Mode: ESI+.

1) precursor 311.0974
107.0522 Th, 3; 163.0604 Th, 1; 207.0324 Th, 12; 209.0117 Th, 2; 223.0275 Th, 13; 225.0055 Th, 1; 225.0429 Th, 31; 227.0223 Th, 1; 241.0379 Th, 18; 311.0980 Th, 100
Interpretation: Reads as siloxane background ion. Retention time: 8.2 min.

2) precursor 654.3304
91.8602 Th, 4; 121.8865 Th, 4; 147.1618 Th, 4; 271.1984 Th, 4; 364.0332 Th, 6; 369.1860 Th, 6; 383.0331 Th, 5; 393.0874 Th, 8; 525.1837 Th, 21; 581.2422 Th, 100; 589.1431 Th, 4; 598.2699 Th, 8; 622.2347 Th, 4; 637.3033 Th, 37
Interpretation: Ion formula probably C33H54NO8P2+. Retention time: 7.8 min.
Assigned peaks: m/z 637.3033 C33H51O8P2+ (NH3 lost); m/z 598.2699 C29H46NO8P2+ (C4H8 lost); m/z 581.2422 C29H43O8P2+ (C4H11N lost); m/z 393.0874 C15H23O8P2+; m/z 364.0332 C12H16NO8P2+
Structure candidates for C33H50O8P2 [M+NH4]+, most likely first: CC(C)(C)c1ccc(OP2(=O)OCC3(CO2)COP(=O)(Oc2ccc(C(C)(C)C)cc2C(C)(C)C)OC3)c(C(C)(C)C)c1 (33%); none of these (67%)

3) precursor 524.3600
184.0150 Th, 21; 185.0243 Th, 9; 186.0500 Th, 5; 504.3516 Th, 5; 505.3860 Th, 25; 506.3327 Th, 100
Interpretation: Ion formula probably C26H53NO7P+. What was isolated is the M+2 isotope of that ion. Retention time: 7.8 min.

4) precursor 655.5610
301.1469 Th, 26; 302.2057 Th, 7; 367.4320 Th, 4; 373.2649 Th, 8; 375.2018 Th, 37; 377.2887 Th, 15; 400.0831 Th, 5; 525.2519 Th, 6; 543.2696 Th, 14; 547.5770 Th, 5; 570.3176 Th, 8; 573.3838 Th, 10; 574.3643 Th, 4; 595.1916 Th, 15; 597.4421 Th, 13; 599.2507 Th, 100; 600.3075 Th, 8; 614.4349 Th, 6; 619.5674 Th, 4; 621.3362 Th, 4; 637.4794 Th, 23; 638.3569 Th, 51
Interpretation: Ion formula probably C38H75N2O6+. This scan alone may not settle the call. Some main peaks are unassigned, so the spectrum may be mixed. Retention time: 8.9 min.

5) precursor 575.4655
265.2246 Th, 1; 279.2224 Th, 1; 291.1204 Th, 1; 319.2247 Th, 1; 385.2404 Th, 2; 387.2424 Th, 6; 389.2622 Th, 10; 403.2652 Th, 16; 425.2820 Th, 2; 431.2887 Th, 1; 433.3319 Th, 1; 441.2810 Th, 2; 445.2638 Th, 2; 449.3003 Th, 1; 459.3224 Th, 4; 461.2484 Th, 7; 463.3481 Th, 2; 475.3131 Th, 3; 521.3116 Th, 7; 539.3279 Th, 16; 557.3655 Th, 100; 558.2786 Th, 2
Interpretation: Ion formula C36H63O5+; adduct and structure open. This scan alone may not settle the call. Some main peaks are unassigned, so the spectrum may be mixed. Retention time: 8.5 min.

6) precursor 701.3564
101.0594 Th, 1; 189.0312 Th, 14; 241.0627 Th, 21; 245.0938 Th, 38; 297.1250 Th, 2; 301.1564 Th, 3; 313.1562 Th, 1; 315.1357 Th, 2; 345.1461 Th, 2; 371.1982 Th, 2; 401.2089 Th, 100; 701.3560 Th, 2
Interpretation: Ion formula probably C35H59O10P2+. Retention time: 8.6 min.
Assigned peaks: m/z 701.3560 precursor; m/z 401.2089 C20H34O6P+; m/z 245.0938 C11H18O4P+; m/z 241.0627 C11H14O4P+; m/z 189.0312 C7H10O4P+

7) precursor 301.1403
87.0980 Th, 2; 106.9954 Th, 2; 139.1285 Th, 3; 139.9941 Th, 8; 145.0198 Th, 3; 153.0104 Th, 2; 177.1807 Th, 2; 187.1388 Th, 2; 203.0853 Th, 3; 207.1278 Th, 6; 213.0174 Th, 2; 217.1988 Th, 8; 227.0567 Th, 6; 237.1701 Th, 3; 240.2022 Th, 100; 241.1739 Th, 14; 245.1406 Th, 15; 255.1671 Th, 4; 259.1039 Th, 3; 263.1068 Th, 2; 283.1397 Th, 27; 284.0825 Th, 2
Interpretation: Ion formula probably C16H22NaO4+. This scan alone may not settle the call. Retention time: 8.6 min.

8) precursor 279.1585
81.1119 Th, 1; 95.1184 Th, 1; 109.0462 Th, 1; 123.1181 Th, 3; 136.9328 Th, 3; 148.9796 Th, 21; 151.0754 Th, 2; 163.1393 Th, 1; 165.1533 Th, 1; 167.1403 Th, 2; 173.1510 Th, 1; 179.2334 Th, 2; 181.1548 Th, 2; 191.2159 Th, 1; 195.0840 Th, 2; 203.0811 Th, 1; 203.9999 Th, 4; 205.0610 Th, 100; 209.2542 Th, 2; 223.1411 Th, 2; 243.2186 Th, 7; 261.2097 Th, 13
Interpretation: Ion formula C16H23O4+; adduct and structure open. This scan alone may not settle the call. Some main peaks are unassigned, so the spectrum may be mixed. Retention time: 8.8 min.

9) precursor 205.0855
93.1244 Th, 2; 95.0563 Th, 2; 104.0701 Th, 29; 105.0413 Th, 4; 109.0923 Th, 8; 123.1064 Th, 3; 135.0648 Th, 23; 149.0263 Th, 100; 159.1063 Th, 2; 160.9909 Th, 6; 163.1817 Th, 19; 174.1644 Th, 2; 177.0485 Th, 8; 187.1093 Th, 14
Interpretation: Ion formula probably C12H13O3+. This scan alone may not settle the call. Some main peaks are unassigned, so the spectrum may be mixed. Retention time: 8.8 min.

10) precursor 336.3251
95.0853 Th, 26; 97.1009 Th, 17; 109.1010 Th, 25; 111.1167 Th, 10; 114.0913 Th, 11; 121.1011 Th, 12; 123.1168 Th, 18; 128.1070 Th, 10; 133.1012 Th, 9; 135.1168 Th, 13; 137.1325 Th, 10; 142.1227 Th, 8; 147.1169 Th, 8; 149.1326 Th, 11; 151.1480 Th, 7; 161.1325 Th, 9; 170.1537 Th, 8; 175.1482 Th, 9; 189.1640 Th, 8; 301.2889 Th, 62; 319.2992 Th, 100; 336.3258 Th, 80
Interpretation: Tentatively the lipid FA 22:2 amide (C22H41NO, [M+H]+). Retention time: 7.7 min.
Assigned peaks: m/z 336.3258 precursor; m/z 319.2992 C22H39O+ (NH3 lost); m/z 301.2889 C22H37+ (H2O + NH3 lost); m/z 175.1482 C13H19+; m/z 170.1537 C10H20NO+; m/z 161.1325 C12H17+; m/z 151.1480 C11H19+; m/z 149.1326 C11H17+; m/z 147.1169 C11H15+; m/z 142.1227 C8H16NO+; m/z 137.1325 C10H17+; m/z 135.1168 C10H15+; m/z 133.1012 C10H13+; m/z 128.1070 C7H14NO+; m/z 123.1168 C9H15+; m/z 121.1011 C9H13+; m/z 114.0913 C6H12NO+; m/z 111.1167 C8H15+; m/z 109.1010 C8H13+; m/z 97.1009 C7H13+; m/z 95.0853 C7H11+

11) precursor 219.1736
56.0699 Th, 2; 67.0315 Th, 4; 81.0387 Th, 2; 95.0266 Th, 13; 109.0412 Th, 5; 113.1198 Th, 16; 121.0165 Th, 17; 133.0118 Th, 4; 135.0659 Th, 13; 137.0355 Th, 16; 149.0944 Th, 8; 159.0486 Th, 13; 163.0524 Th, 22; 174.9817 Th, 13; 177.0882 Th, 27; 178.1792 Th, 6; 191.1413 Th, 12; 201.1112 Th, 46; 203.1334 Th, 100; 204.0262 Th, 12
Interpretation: Ion formula probably C15H23O+. This scan alone may not settle the call. Some main peaks are unassigned, so the spectrum may be mixed. Retention time: 8.2 min.

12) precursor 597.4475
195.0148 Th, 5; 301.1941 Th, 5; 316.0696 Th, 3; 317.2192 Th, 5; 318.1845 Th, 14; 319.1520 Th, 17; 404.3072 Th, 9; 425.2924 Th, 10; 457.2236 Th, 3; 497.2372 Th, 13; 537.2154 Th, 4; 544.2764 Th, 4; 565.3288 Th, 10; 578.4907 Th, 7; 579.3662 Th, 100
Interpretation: Ion formula C36H62NaO5+; adduct and structure open. Another ion of the same compound would help confirm this. Retention time: 8.8 min.

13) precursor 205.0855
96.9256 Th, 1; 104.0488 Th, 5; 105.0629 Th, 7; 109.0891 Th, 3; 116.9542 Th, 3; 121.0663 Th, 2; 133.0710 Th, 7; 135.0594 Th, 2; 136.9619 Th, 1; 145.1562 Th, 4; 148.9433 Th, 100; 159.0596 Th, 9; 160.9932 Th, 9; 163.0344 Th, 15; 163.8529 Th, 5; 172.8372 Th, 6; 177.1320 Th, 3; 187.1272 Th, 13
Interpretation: Ion formula probably C12H13O3+. This scan alone may not settle the call. Some main peaks are unassigned, so the spectrum may be mixed. Retention time: 8.4 min.

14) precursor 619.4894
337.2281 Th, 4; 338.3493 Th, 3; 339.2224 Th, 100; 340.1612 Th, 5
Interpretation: Ion formula probably C36H68NaO6+. This scan alone may not settle the call. Some main peaks are unassigned, so the spectrum may be mixed. Retention time: 8.8 min.

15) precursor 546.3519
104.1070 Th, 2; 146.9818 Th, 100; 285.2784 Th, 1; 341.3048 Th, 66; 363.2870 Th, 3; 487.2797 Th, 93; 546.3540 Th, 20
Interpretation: Probably LPC 18:0, C26H54NO7P, as [M+Na]+. Retention time: 8.8 min.
Assigned peaks: m/z 546.3540 precursor; m/z 487.2797 C23H45NaO7P+ (C3H9N lost); m/z 341.3048 C21H41O3+; m/z 146.9818 C2H5NaO4P+

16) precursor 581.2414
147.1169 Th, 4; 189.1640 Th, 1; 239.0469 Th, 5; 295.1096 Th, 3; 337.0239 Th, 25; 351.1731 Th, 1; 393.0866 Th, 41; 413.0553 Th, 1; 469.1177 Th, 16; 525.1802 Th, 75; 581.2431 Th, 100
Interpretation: Neutral losses: C4H8 to 525.1802. Low-mass fragments fit 147.1169 C11H15+. Tentative formulas, best first: C29H43O8P2+ 0.21. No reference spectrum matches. Retention time: 8.0 min.

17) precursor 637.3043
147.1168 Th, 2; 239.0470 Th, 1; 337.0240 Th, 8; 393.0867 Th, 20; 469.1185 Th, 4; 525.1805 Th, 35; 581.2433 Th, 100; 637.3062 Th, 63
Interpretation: Neutral losses: C4H8 to 581.2433. Tentative formulas, best first: C29H49O15+ 0.88. The first would be C29H48O15 as [M+H]+. If C29H49O15+: main product ions: 581.2433 C25H41O15+, 525.1805 C21H33O15+, 393.0867 C11H21O15+, 337.0240 C7H13O15+. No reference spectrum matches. Retention time: 8.5 min.

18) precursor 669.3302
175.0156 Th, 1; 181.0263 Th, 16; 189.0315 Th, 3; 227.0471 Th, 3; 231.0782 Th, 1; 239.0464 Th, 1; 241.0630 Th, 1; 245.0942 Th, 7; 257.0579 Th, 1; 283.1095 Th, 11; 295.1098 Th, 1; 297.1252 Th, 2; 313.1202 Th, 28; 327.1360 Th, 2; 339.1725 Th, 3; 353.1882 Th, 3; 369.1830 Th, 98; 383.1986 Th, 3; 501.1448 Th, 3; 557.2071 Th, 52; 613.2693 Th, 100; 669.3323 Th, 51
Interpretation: Neutral losses: C4H8 to 613.2693. Tentative formulas, best first: C34H55O9P2+ 0.14. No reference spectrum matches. Retention time: 8.1 min.

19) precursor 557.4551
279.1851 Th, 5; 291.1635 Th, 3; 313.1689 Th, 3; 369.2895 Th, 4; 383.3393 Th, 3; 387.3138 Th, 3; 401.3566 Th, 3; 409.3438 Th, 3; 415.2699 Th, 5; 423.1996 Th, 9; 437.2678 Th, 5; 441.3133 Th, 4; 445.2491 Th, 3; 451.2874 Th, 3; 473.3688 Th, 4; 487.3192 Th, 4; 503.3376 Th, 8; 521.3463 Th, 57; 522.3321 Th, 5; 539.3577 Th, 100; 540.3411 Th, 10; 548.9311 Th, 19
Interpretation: Ion formula probably C36H61O4+. This scan alone may not settle the call. Retention time: 8.5 min.

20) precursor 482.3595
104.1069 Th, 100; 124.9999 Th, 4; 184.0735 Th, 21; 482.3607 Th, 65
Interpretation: Probably LPC O-16:0, C24H52NO6P, as [M+H]+. Retention time: 8.2 min.
Assigned peaks: m/z 482.3607 precursor; m/z 184.0735 C5H15NO4P+; m/z 124.9999 C2H6O4P+; m/z 104.1069 C5H14NO+

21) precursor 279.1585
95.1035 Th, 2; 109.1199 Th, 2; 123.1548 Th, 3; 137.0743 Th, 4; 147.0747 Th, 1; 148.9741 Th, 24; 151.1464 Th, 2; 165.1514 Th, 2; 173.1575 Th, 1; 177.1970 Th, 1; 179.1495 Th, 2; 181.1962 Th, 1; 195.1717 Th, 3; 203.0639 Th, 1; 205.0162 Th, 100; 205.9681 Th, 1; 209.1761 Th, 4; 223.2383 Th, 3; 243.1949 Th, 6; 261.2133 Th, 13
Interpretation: Ion formula C16H23O4+; adduct and structure open. This scan alone may not settle the call. Some main peaks are unassigned, so the spectrum may be mixed. Retention time: 8.2 min.

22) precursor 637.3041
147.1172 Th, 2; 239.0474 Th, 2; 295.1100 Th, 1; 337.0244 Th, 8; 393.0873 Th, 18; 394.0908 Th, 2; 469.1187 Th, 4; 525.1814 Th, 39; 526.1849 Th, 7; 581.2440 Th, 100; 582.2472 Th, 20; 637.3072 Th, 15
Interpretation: Ion formula probably C33H51O8P2+. Retention time: 7.8 min.
Assigned peaks: m/z 637.3072 precursor; m/z 581.2440 C29H43O8P2+ (C4H8 lost); m/z 525.1814 C25H35O8P2+; m/z 469.1187 C21H27O8P2+; m/z 393.0873 C15H23O8P2+
Structure candidates for C33H50O8P2 [M+H]+, most likely first: CC(C)(C)c1ccc(OP2(=O)OCC3(CO2)COP(=O)(Oc2ccc(C(C)(C)C)cc2C(C)(C)C)OC3)c(C(C)(C)C)c1 (47%); none of these (53%)

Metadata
Organism: Homo sapiens
MS platform: LTQ Velos ETD
This injection: material: blood plasma; method: LC-MS/MS lipidomics positive mode; clinical group: undiagnosed disease network participant (proband or relative)
Title: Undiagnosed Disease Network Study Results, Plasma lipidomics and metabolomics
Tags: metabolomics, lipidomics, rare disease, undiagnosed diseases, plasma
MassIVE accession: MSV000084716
